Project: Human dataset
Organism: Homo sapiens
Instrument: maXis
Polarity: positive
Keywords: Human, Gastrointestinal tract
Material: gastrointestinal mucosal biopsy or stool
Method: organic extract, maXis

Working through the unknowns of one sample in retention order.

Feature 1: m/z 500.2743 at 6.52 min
# Major (25-100%)
457.2347 [C21H39NaO7P+ (loss of C2H5N)], 361.2727, 337.2714, 313.2749
# Moderate (5-25%)
473.1982, 458.2345, 377.2614, 330.2740 [C20H37NNaO+ (loss of C3H7O6P)], 314.2744, 195.0020 [C3H9NaO6P+], 147.1197, 119.0867, 117.0707 [C9H9+], 107.0859 [C8H11+]
Assignment: Tentatively the lipid LPE 18:2 (C23H44NO7P, [M+Na]+).

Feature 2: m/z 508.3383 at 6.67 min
# Major (25-100%)
184.0740, 104.1062 [C5H14NO+]
# Moderate (5-25%)
508.3427 [C25H51NO7P+ (precursor)], 490.3227, 466.1519, 368.8372, 357.0085, 325.2794, 289.1126, 258.1068, 186.0749 [C8H12NO4+], 185.0730, 175.1055, 123.1170 [C9H15+]
Assignment: Likely the lipid LPC 17:1 (C25H50NO7P, [M+H]+).

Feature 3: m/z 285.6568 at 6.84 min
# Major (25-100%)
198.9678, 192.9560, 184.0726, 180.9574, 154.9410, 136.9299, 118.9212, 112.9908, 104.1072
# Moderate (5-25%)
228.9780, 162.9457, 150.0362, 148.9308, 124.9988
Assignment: Formula: undetermined. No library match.
